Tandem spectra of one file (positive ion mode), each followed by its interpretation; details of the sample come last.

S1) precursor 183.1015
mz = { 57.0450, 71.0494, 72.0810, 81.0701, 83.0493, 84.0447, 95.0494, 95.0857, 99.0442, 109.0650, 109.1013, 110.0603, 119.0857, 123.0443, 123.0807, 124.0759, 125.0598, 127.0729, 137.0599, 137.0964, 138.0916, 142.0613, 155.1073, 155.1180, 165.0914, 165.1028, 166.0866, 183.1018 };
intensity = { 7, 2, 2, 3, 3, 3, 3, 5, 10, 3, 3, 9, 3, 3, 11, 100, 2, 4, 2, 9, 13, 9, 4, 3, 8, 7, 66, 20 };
Composition C10H15O3+; not identified further. A better scan would help confirm this. Elutes at 654 s.

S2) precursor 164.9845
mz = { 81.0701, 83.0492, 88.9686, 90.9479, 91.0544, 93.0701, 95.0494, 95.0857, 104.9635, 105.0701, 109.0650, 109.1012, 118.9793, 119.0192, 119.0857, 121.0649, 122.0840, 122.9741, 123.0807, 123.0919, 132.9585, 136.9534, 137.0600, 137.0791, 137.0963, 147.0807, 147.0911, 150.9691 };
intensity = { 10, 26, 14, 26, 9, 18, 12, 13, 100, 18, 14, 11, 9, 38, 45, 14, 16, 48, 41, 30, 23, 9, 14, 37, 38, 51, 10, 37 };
Probably not a sample metabolite as such: iron adduct ion, FeC3H9O4+. A better scan would help confirm this. Elutes at 654 s.

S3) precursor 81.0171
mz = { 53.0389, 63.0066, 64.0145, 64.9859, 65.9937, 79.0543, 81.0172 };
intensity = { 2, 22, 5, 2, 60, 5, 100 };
Neutral losses: H2O to 63.0066. Elutes at 655 s.

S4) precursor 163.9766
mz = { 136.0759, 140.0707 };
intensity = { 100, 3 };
Likely inorganic or metal-containing ion. A better scan would help confirm this. Elutes at 656 s.

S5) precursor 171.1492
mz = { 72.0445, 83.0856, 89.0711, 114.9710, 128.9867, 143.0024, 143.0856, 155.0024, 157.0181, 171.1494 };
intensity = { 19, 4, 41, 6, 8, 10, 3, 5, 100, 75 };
Best ion formula, uncertain: C9H19N2O+. Elutes at 657 s.

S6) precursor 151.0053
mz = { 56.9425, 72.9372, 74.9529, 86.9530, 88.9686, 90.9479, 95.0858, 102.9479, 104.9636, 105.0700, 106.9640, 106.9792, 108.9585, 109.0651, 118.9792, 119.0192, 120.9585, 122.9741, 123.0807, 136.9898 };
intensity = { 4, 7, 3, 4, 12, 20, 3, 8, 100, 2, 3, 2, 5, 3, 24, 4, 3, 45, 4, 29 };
Likely inorganic or metal-containing ion. Elutes at 659 s.

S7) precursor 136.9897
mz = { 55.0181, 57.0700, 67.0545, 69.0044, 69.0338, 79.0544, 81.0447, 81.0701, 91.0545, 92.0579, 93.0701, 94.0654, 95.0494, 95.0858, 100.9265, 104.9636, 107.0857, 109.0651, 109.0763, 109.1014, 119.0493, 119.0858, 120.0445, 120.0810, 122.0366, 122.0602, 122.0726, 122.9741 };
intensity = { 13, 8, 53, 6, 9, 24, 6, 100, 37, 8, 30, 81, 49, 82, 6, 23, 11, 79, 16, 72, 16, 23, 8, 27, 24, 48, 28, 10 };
Neutral losses: CH4O to 104.9636. Low-mass fragments fit 55.0181 C3H3O+. Elutes at 660 s.

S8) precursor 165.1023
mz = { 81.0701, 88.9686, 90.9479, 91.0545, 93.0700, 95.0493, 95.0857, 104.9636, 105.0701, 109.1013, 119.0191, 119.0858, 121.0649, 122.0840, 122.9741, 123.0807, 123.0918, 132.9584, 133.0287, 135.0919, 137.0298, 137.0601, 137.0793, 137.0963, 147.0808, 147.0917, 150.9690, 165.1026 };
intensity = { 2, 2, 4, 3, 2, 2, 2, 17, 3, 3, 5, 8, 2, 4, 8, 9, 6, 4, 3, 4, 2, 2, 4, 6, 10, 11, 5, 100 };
C9H13N2O+; most likely C9H12N2O as [M+H]+. No structure assigned. Elutes at 661 s.

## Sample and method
MS platform: Q Exactive HF
Sample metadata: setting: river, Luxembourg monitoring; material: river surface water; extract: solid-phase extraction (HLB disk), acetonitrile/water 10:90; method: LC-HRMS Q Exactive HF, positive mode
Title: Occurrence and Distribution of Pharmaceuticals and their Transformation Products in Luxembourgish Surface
